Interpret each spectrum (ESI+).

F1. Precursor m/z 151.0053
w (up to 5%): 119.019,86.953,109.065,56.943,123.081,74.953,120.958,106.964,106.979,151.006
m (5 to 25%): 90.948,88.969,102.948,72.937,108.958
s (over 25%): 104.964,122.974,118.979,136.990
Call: Reads as inorganic or metal-containing ion. RT = 722 s

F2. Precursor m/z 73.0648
w (up to 5%): 53.039,53.003,58.042
s (over 25%): 55.055 [C4H7+ (H2O lost)],73.065 [C4H9O+ precursor]
Call: C4H9O+; most likely C4H8O as [M+H]+. No structure assigned. Likely class: Organooxygen compounds. RT = 723 s.
Structure candidates for C4H8O [M+H]+, most likely first: 47% Butanone, CCC(C)=O | 11% 2-methylpropanal, CC(C)C=O | 42% none of these

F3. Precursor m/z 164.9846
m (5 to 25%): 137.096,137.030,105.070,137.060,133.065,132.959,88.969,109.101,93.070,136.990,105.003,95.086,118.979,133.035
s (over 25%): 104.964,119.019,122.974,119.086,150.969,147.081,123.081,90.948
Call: Likely iron adduct ion: FeC3H9O4+. A better scan would help confirm this. RT = 723 s

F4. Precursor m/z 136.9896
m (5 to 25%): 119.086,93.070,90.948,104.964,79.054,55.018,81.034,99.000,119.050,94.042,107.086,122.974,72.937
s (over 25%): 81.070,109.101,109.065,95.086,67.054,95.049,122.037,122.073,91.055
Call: Likely iron adduct ion: FeC2H9O3+. A better scan would help confirm this. RT = 723 s

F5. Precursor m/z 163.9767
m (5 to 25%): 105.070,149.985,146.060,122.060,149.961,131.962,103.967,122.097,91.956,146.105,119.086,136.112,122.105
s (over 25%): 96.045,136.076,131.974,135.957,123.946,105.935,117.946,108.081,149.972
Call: Likely iron adduct ion: FeC3H8O4+. RT = 723 s

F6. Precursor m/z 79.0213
w (up to 5%): 62.990
m (5 to 25%): 61.011 [C2H5S+ (H2O lost)],62.019
s (over 25%): 79.021 [C2H7OS+ precursor],63.998
Call: Dimethyl sulfoxide, C[S+](C)[O-]; C2H6OS, [M+H]+. No standard was run. RT = 724 s.
Structure candidates for C2H6OS [M+H]+, most likely first: 90% Dimethyl sulfoxide, C[S+](C)[O-] | 10% none of these

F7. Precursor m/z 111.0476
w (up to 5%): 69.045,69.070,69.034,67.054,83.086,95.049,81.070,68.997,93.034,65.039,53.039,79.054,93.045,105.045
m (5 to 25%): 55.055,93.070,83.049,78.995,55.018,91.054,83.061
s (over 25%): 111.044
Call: No formula scored well. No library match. RT = 724 s

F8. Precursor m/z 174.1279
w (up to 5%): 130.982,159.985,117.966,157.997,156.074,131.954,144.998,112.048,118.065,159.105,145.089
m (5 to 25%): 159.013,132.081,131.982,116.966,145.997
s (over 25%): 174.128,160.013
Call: Best ion formula, uncertain: C12H16N+. This spectrum alone may not be enough to confirm it. RT = 726 s

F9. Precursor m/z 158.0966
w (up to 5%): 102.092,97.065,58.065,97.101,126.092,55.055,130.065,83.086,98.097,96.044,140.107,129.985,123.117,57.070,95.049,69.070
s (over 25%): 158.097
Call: The ion is C11H12N+. A better scan would help confirm this. RT = 726 s

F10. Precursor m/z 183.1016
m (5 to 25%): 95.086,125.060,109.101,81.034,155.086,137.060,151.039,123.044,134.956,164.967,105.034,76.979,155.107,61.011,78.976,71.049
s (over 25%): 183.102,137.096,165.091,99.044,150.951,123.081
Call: Losses from the precursor: H2O to 165.091, CH2O2 to 137.096, C2H4O2 to 123.081, C2H2O3 to 109.101. Ranked ion formulas (unconfirmed): C10H15O3+ (65% of fragment height). Top candidate: [M+H]+ of C10H14O3. If C10H15O3+: fragment formulas: 165.091 C10H13O2+, 155.107 C9H15O2+, 137.096 C9H13O+, 137.060 C8H9O2+, 125.060 C7H9O2+, 123.081 C8H11O+, 123.044 C7H7O2+, 109.101 C8H13+, 105.034 C7H5O+, 99.044 C5H7O2+, 95.086 C7H11+, 81.034 C5H5O+, 71.049 C4H7O+. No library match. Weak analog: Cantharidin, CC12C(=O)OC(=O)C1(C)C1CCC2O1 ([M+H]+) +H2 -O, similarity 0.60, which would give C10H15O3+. RT = 726 s

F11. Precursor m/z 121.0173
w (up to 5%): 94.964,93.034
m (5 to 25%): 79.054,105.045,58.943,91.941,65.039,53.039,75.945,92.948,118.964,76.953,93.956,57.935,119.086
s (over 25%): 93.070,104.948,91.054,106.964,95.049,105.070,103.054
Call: No formula scored well. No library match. RT = 727 s

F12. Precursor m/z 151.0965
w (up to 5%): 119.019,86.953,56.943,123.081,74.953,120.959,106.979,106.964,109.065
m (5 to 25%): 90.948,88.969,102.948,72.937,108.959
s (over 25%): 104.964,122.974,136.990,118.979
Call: C6H15O4+; most likely C6H14O4 as [M+H]+. No structure assigned. Some main peaks are unassigned, so the spectrum may be mixed. RT = 728 s

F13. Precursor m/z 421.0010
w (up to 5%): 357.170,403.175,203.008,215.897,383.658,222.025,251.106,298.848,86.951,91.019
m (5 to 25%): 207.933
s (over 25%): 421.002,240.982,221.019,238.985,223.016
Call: [M+Na]+ of C12H19Cl3O8; a weak lead is Sucralose, OCC1OC(OC2(CCl)OC(CCl)C(O)C2O)C(O)C(O)C1Cl or something close to it. What was isolated is the M+2 isotope of that ion. RT = 729 s

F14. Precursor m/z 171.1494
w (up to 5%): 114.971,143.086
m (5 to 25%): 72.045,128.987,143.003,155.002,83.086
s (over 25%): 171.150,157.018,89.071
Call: Best ion formula, uncertain: C9H19N2O+. RT = 730 s

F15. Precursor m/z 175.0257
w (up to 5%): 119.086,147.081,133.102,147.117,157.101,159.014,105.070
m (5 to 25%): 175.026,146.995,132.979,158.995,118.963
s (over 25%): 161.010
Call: Likely calcium adduct ion: CaC3H12O4Na+. RT = 730 s

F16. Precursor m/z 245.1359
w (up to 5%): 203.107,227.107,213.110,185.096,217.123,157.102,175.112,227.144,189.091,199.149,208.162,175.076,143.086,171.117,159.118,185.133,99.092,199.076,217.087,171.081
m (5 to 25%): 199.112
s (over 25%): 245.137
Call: The ion is C10H22NaO5+. Another ion of the same compound would help confirm this. RT = 731 s

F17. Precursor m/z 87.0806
w (up to 5%): 55.018,73.885,68.031
m (5 to 25%): 59.049 [C3H7O+ (C2H4 lost)],70.037,53.003,69.034,72.986
s (over 25%): 69.070 [C5H9+ (H2O lost)],55.055 [C4H7+ (CH4O lost)]
Call: C5H11O+; most likely C5H10O as [M+H]+. No structure assigned. RT = 733 s.
Structure candidates for C5H10O [M+H]+, most likely first: 31% Pentanal, CCCCC=O | 6% Cyclopentanol, OC1CCCC1 | 5% 1-Penten-3-ol, C=CC(O)CC | 5% Tetrahydropyran, C1CCOCC1 | 53% none of these

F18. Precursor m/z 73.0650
w (up to 5%): 58.042,53.039,53.003
s (over 25%): 55.055 [C4H7+ (H2O lost)],73.065 [C4H9O+ precursor]
Call: C4H9O+; most likely C4H8O as [M+H]+. No structure assigned. Likely class: Organooxygen compounds. RT = 733 s.
Structure candidates for C4H8O [M+H]+, most likely first: 47% Butanone, CCC(C)=O | 11% 2-methylpropanal, CC(C)C=O | 42% none of these

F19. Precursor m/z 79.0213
w (up to 5%): 62.990
m (5 to 25%): 61.011 [C2H5S+ (H2O lost)],62.019
s (over 25%): 79.021 [C2H7OS+ precursor],63.998
Call: Dimethyl sulfoxide, C[S+](C)[O-]; C2H6OS, [M+H]+. No standard was run. RT = 735 s.
Structure candidates for C2H6OS [M+H]+, most likely first: 90% Dimethyl sulfoxide, C[S+](C)[O-] | 10% none of these

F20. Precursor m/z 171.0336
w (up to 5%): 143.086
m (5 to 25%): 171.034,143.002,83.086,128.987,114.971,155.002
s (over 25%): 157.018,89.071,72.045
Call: Likely calcium adduct ion: CaC7H10NNa+. RT = 737 s

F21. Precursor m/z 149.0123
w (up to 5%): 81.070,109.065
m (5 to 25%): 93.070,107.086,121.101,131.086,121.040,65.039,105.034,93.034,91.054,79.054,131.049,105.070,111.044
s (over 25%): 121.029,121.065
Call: No formula scored well. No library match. RT = 739 s

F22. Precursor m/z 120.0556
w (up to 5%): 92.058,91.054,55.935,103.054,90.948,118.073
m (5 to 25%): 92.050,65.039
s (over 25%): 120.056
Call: The ion is C6H6N3+. RT = 740 s

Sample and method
Instrument: Q Exactive HF
This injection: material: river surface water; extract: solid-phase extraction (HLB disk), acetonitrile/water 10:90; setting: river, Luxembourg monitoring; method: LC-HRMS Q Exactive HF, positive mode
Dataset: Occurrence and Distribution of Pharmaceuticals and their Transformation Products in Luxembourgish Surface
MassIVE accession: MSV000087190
